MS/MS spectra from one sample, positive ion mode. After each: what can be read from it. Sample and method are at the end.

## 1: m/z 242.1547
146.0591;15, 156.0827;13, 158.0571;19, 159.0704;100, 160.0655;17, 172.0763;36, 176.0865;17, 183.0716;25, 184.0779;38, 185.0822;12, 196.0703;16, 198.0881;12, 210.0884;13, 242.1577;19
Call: Best ion formula, uncertain: C16H20NO+. This scan alone may not settle the call. Much of the strong signal is not assigned to this ion. Retention 214 s.

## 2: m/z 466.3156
105.0692;15 [C8H9+], 119.0842;12 [C9H11+], 158.0818;20 [C7H12NO3+ (*C(C)CCC(=O)NCC(=O)O)], 197.1311;14 [C15H17+], 199.1446;20, 209.1321;31 [C16H17+], 211.1435;26, 213.1644;16 [C16H21+], 227.1463;21, 319.2404;26 [C24H31+ (C2H13NO6 lost)], 337.2517;93 [C24H33O+ (C2H11NO5 lost)], 338.2557;15, 412.2862;100 [C26H38NO3+ (3 H2O lost)], 413.2840;14
Call: Likely glycocholic acid, CC(CCC(=O)NCC(=O)O)C1CCC2C3C(O)CC4CC(O)CCC4(C)C3CC(O)C12C (C26H43NO6, [M+H]+). Likely class: Steroids and steroid derivatives. (p = 0.85). Retention 215 s.
Chance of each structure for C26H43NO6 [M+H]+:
glycocholic acid, CC(CCC(=O)NCC(=O)O)C1CCC2C3C(O)CC4CC(O)CCC4(C)C3CC(O)C12C (0.85)
not listed (0.15)

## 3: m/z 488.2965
159.0671;6, 175.0619;6 [C7H11O5+], 228.1727;6, 232.1273;6, 245.1233;5, 260.1626;9, 261.1753;7, 274.1576;5, 305.8636;6, 355.1356;6, 412.2741;7 [C22H38NO6+ (C4H5Na lost)], 413.2687;12, 470.2734;8, 488.2972;100 [C26H43NNaO6+ precursor]
Call: [M+Na]+ of C26H43NO6; a weak lead is glycocholic acid, CC(CCC(=O)NCC(=O)O)C1CCC2C3C(O)CC4CC(O)CCC4(C)C3CC(O)C12C or something close to it. This scan alone may not settle the call. (p = 0.59). Retention 215 s.

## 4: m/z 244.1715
130.0665;2, 131.0690;1, 145.0554;1, 158.0585;3 [C10H8NO+ (*Cc1cc(=O)c2ccccc2[nH]1)], 159.0682;55, 160.0717;8, 172.0763;19 [C11H10NO+ (*CCc1cc(=O)c2ccccc2[nH]1)], 173.0821;3, 175.0613;3, 184.0760;10, 185.0824;4, 186.0845;3, 242.1535;5, 244.1713;100 [C16H22NO+ precursor]
Call: Likely HHQ, CCCCCCCc1cc(=O)c2ccccc2[nH]1 (C16H21NO, [M+H]+). Likely class: Quinolines and derivatives. This scan alone may not settle the call. (p = 0.84). Retention 238 s.
Chance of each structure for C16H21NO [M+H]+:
HHQ, CCCCCCCc1cc(=O)c2ccccc2[nH]1 (0.84)
not listed (0.16)

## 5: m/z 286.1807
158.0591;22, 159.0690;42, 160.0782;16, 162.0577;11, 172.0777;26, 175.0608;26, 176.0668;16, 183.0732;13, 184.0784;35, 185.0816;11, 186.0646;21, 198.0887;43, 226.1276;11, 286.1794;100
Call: The ion is C18H24NO2+. Retention 238 s.

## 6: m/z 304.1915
158.0582;8 [C10H8NO+ (C8H18O2 lost)], 159.0679;20, 160.0755;7 [C10H10NO+ (C8H16O2 lost)], 162.0546;6 [C9H8NO2+ (C9H18O lost)], 172.0709;6, 175.0638;9, 176.0708;10 [C10H10NO2+ (C8H16O lost)], 184.0728;8, 185.0865;6, 240.1419;6, 286.1810;100 [C18H24NO2+ (H2O lost)], 287.1859;20, 302.1736;6, 304.1912;6 [C18H26NO3+ precursor]
Call: The ion is C18H26NO3+. Likely class: Quinolines and derivatives. This scan alone may not settle the call. (p = 0.98). Retention 242 s.

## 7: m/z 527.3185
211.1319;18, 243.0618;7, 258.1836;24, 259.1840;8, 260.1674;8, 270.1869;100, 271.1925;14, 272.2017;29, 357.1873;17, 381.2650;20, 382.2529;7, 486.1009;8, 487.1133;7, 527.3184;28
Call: Best ion formula, uncertain: C26H48NaO9+. This scan alone may not settle the call. Much of the strong signal is not assigned to this ion. Retention 259 s.

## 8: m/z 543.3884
159.0702;2, 184.0697;1, 185.0816;2, 258.1463;2, 270.1865;72 [C18H24NO+], 271.1887;22, 272.2010;100 [C18H26NO+], 273.2039;20, 274.1850;3, 286.1804;6 [C18H24NO2+], 287.1883;2, 288.1928;3, 318.1129;1, 518.4973;1
Call: Best ion formula, uncertain: C36H51N2O2+. (p = 0.76). Retention 265 s.

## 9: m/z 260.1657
119.0749;1, 146.0586;5 [C9H8NO+ (C7H14O lost)], 147.0692;9, 174.0572;1, 175.0623;43, 176.0672;8, 186.0547;12, 187.0556;1, 188.0690;7 [C11H10NO2+ (C5H12 lost)], 189.0761;5, 201.0715;1, 202.0883;2 [C12H12NO2+ (C4H10 lost)], 258.1497;8, 260.1647;100 [C16H22NO2+ precursor]
Call: C16H22NO2+; most likely C16H21NO2 as [M+H]+. No structure assigned. (p = 0.79). Retention 269 s.
Chance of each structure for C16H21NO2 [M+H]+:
2-heptyl-3-hydroxy-4(1H)-Quinolone, CCCCCCCc1nc2ccccc2c(O)c1O (0.39)
not listed (0.61)

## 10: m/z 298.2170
159.0684;45, 160.0768;3 [C10H10NO+ (C10H18 lost)], 172.0749;44 [C11H10NO+ (C9H18 lost)], 173.0805;9, 175.0647;3, 184.0708;3, 185.0824;2, 186.0925;8 [C12H12NO+ (C8H16 lost)], 188.0712;3, 198.0896;4 [C13H12NO+ (C7H16 lost)], 199.0977;3, 212.1072;4 [C14H14NO+ (C6H14 lost)], 296.1990;11, 298.2186;100 [C20H28NO+ precursor]
Call: [M+H]+ of C20H27NO; a weak lead is CCCCCCCCC=CCc1cc(=O)c2ccccc2[nH]1 or something close to it. (p = 0.65). Retention 269 s.
Chance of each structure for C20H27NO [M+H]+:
CCCCCCCCC=CCc1cc(=O)c2ccccc2[nH]1 (0.25)
2-[(E)-dec-1-enyl]-1-methylquinolin-4-one, CCCCCCCCC=Cc1cc(=O)c2ccccc2n1C (0.06)
2-octyl-1-prop-1-enylquinolin-4-one, CC=Cn1c(CCCCCCCC)cc(=O)c2ccccc21 (0.04)
not listed (0.65)

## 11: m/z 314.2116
147.0671;13, 158.0587;27 [C10H8NO+ (C10H20O lost)], 159.0691;97, 160.0681;21, 162.0587;14, 172.0749;38 [C11H10NO+ (C9H18O lost)], 175.0598;22, 176.0694;15 [C10H10NO2+ (C10H18 lost)], 184.0744;25 [C12H10NO+ (C8H18O lost)], 185.0838;15, 188.0697;13 [C11H10NO2+ (C9H18 lost)], 198.0911;33 [C13H12NO+ (C7H16O lost)], 296.1957;16, 314.2095;100 [C20H28NO2+ precursor]
Call: C20H28NO2+; most likely C20H27NO2 as [M+H]+. No structure assigned. (p = 0.79). Retention 269 s.

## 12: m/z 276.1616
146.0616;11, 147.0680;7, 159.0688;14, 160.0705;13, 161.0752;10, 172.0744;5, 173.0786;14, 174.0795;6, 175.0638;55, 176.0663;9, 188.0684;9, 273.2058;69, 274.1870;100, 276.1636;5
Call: Best ion formula, uncertain: C16H22NO3+. This scan alone may not settle the call. Much of the strong signal is not assigned to this ion. Retention 274 s.

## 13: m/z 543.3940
184.0711;1, 270.1861;50 [C18H24NO+], 271.1890;15, 272.2019;100 [C18H26NO+], 273.2047;16, 274.2070;2
Call: Best ion formula, uncertain: C36H51N2O2+. (p = 0.77). Retention 276 s.

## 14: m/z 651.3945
71.0863;4, 127.0341;3, 135.1174;8 [C10H15+], 153.1276;100 [C10H17O+], 154.1301;8, 171.1375;74 [C10H19O2+], 172.1400;12, 183.0621;4, 189.1519;6, 239.0924;3, 257.1032;9 [C12H17O6+], 276.9408;3, 293.1293;3, 294.1255;3
Call: [M+H]+ of C32H58O13; a weak lead is Rha-Rha-C10-C10, CCCCCCCC(CC(=O)O)OC(=O)CC(CCCCCCC)OC1OC(C)C(O)C(O)C1OC1OC(C)C(O)C(O)C1O or something close to it. Likely class: Fatty Acyls. (p = 0.60). Retention 286 s.
Chance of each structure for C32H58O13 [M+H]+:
Rha-Rha-C10-C10, CCCCCCCC(CC(=O)O)OC(=O)CC(CCCCCCC)OC1OC(C)C(O)C(O)C1OC1OC(C)C(O)C(O)C1O (0.60)
CCCCCCCC(CC(=O)O)OC(=O)CC(CCCCCCC)OC1OC(C)C(O)C(OC2OC(C)C(O)C(O)C2O)C1O (0.12)
not listed (0.28)

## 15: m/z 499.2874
87.0422;8 [C4H7O2+], 169.0427;10, 183.0981;44 [C8H16NaO3+], 187.0618;15 [C8H11O5+], 211.1310;17, 212.1354;10, 289.2195;9, 307.1363;6, 329.1561;28, 353.2299;100 [C18H34NaO5+ (C6H10O4 lost)], 354.2385;16, 357.1844;17 [C16H30NaO7+ (C8H14O2 lost)], 357.2775;7 [C22H38NaO2+ (C2H6O7 lost)], 499.2877;51 [C24H44NaO9+ precursor]
Call: [M+Na]+ of C24H44O9; a weak lead is CCCCCCCC(CC(=O)O)OC(=O)CC(CCCCC)OC1OC(C)C(O)C(O)C1O or something close to it. (p = 0.52). Retention 287 s.
Chance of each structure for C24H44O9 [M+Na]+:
CCCCCCCC(CC(=O)O)OC(=O)CC(CCCCC)OC1OC(C)C(O)C(O)C1O (0.14)
CCCCCCCC(CC(=O)OC(CCCCC)CC(=O)O)OC1OC(C)C(O)C(O)C1O (in silico) (0.05)
not listed (0.81)

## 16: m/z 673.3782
169.0480;4, 211.1304;20, 315.1064;33, 333.1177;4, 357.1790;3, 381.2598;53, 382.2657;10, 383.2699;4, 468.1964;3, 503.2496;19, 504.2384;4, 527.3168;14 [C26H48NaO9+ (C6H10O4 lost)], 528.3083;6, 673.3773;100 [C32H58NaO13+ precursor]
Call: [M+Na]+ of C32H58O13; a weak lead is Rha-Rha-C10-C10, CCCCCCCC(CC(=O)O)OC(=O)CC(CCCCCCC)OC1OC(C)C(O)C(O)C1OC1OC(C)C(O)C(O)C1O or something close to it. (p = 0.62). Retention 294 s.
Chance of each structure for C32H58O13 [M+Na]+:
Rha-Rha-C10-C10, CCCCCCCC(CC(=O)O)OC(=O)CC(CCCCCCC)OC1OC(C)C(O)C(O)C1OC1OC(C)C(O)C(O)C1O (0.62)
CCCCCCCC(CC(=O)O)OC(=O)CC(CCCCCCC)OC1OC(C)C(O)C(OC2OC(C)C(O)C(O)C2O)C1O (0.06)
CCCCCCCC(CC(=O)O)OC(=O)CC(CCCCCCC)OC1(OC2OC(C)C(O)C(O)C2O)COC(C)C(O)C1O (0.05)
CCCCCC(C)C(CC(=O)O)OC(=O)CC(OC1OC(C)C(O)C(O)C1OC1OC(C)C(O)C(O)C1O)C(C)CCCCC (0.04)
not listed (0.23)

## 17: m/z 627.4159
146.0639;3, 167.1582;3, 174.0632;4, 254.1770;3, 312.2266;13, 312.7128;4, 314.2127;100 [C20H28NO2+], 315.2155;19, 316.2175;7, 320.1964;3, 330.3237;3, 357.2770;4, 358.8208;4, 409.0777;3
Call: C40H55N2O4+; most likely C20H27NO2 as [2M+H]+. No structure assigned. Another ion of the same compound would help confirm this. (p = 0.74). Retention 295 s.

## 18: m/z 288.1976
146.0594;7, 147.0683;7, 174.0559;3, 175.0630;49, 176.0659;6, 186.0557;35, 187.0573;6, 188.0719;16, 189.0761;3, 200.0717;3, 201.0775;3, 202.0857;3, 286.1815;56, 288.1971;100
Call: Likely calcium adduct ion: CaC17H30N+. (p = 0.56). Retention 296 s.

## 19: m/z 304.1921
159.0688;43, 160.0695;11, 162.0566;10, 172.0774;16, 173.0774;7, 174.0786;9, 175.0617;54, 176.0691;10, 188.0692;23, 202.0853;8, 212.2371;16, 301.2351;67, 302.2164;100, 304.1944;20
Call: The ion is C18H26NO3+. Much of the strong signal is not assigned to this ion. Retention 301 s.

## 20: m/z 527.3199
158.9948;3, 169.0493;7 [C8H9O4+], 211.1311;60, 212.1330;10, 229.1430;6, 329.1598;7, 339.1752;3, 357.1889;75, 358.1883;14, 379.2417;3, 381.2593;69 [C20H38NaO5+ (C6H10O4 lost)], 382.2628;13, 383.2669;5, 527.3195;100 [C26H48NaO9+ precursor]
Call: Likely Rha-C10-C10, CCCCCCCC(CC(=O)O)OC(=O)CC(CCCCCCC)OC1OC(C)C(O)C(O)C1O or a close isomer (C26H48O9, [M+Na]+). Likely class: Fatty Acyls. (p = 0.79). Retention 305 s.
Chance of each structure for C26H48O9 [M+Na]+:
Rha-C10-C10, CCCCCCCC(CC(=O)O)OC(=O)CC(CCCCCCC)OC1OC(C)C(O)C(O)C1O (0.79)
not listed (0.21)

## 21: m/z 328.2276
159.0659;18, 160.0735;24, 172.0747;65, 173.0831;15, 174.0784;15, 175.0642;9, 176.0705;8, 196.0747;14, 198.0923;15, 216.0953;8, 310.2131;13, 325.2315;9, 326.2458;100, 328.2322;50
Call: C21H30NO2+; most likely C21H29NO2 as [M+H]+. No structure assigned. Retention 307 s.

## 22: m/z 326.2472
159.0686;32, 172.0754;46 [C11H10NO+ (C11H22 lost)], 173.0827;9, 174.0613;3, 183.0702;5, 184.0746;18 [C12H10NO+ (C10H22 lost)], 185.0821;10, 186.0939;8, 188.0686;4, 198.0918;17 [C13H12NO+ (C9H20 lost)], 199.0941;10, 200.1056;5 [C13H14NO+ (C9H18 lost)], 324.2339;61, 326.2482;100 [C22H32NO+ precursor]
Call: C22H32NO+; most likely C22H31NO as [M+H]+. No structure assigned. Likely class: Quinolines and derivatives. (p = 0.92). Retention 309 s.
Chance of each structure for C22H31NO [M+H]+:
2-[(E)-tridec-4-enyl]-1H-quinolin-4-one, CCCCCCCCC=CCCCc1cc(=O)c2ccccc2[nH]1 (0.30)
not listed (0.70)

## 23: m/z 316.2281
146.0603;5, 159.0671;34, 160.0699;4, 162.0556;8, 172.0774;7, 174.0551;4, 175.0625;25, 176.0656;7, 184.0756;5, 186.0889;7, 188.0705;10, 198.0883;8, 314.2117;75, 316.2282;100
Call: C20H30NO2+; most likely C20H29NO2 as [M+H]+. No structure assigned. Retention 311 s.

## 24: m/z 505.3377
83.0837;2, 93.0726;2, 95.0832;4, 97.0667;4, 107.0866;5 [C8H11+], 109.1026;2, 111.1182;5 [C8H15+], 135.1181;30 [C10H15+], 136.1174;4, 153.1288;100 [C10H17O+], 154.1308;8, 171.1380;55 [C10H19O2+], 172.1403;5, 189.1480;3
Call: Likely Rha-C10-C10, CCCCCCCC(CC(=O)O)OC(=O)CC(CCCCCCC)OC1OC(C)C(O)C(O)C1O or a close isomer (C26H48O9, [M+H]+). Likely class: Fatty Acyls. (p = 0.79). Retention 316 s.
Chance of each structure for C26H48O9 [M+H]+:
Rha-C10-C10, CCCCCCCC(CC(=O)O)OC(=O)CC(CCCCCCC)OC1OC(C)C(O)C(O)C1O (0.79)
not listed (0.21)

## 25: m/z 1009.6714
129.0575;4, 135.1180;7 [C10H15+], 153.1283;60 [C10H17O+], 154.1303;6, 171.1394;100 [C10H19O2+], 172.1416;11, 189.1478;39 [C10H21O3+], 190.1502;5, 239.0913;6 [C12H15O5+], 257.1034;4, 275.1122;4, 293.1262;13 [C12H21O8+], 341.2693;13 [C20H37O4+], 359.2786;19 [C20H39O5+]
Call: [2M+H]+ of C26H48O9; a weak lead is Rha-C10-C10, CCCCCCCC(CC(=O)O)OC(=O)CC(CCCCCCC)OC1OC(C)C(O)C(O)C1O or something close to it. Another ion of the same compound would help confirm this. (p = 0.64). Retention 317 s.

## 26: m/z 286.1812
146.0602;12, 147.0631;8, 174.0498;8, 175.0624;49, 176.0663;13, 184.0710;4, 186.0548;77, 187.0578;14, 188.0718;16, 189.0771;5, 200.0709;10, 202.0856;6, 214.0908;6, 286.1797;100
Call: Likely calcium adduct ion: CaC15H29NNa+. (p = 0.79). Retention 321 s.

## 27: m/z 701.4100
169.0480;11, 211.1254;15, 239.1572;9, 315.1042;68, 317.1102;6, 333.1206;7 [C14H21O9+], 409.2923;60, 410.2925;11, 503.2470;10, 504.2369;8, 531.2737;7, 555.3494;24 [C28H52NaO9+ (C6H10O4 lost)], 556.3452;10, 701.4104;100 [C34H62NaO13+ precursor]
Call: C34H62NaO13+; most likely C34H62O13 as [M+Na]+. No structure assigned. Likely class: Fatty Acyls. (p = 0.93). Retention 324 s.
Chance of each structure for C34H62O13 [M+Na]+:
CCCCCCCCCC(CC(=O)O)OC(=O)CC(CCCCCCC)OC1OC(C)C(O)C(O)C1OC1OC(C)C(O)C(O)C1O (0.30)
not listed (0.70)

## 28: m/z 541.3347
169.0539;10, 187.0602;27 [C8H11O5+], 211.1322;25, 225.1443;15 [C11H22NaO3+], 283.1592;8, 284.1684;6, 286.2028;6, 357.1871;23, 358.1910;14, 371.1956;29, 395.2756;51 [C21H40NaO5+ (C6H10O4 lost)], 396.2762;13, 497.2753;10 [C24H42NaO9+ (C3H8 lost)], 541.3328;100 [C27H50NaO9+ precursor]
Call: C27H50NaO9+; most likely C27H50O9 as [M+Na]+. No structure assigned. Likely class: Fatty Acyls. This scan alone may not settle the call. (p = 0.91). Retention 330 s.
Chance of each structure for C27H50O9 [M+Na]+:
CCCCCCCCC(CC(=O)OC(CCCCCCC)CC(=O)O)OC1OC(C)C(O)C(O)C1O (0.06)
CCCCCCCCC(CC(=O)O)OC(=O)CC(CCCCCCC)OC1OC(C)C(O)C(O)C1O (in silico) (0.05)
not listed (0.89)

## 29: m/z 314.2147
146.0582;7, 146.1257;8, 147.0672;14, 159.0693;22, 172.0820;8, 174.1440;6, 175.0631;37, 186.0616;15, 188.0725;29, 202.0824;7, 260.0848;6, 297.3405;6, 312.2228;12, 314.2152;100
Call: Best ion formula, uncertain: C20H28NO2+. This scan alone may not settle the call. Retention 330 s.

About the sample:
Source: Pseudomonas aeruginosa
Instrument: microTOF LC
Run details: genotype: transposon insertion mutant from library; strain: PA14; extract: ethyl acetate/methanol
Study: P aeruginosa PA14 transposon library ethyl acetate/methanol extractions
Tags: proteomics
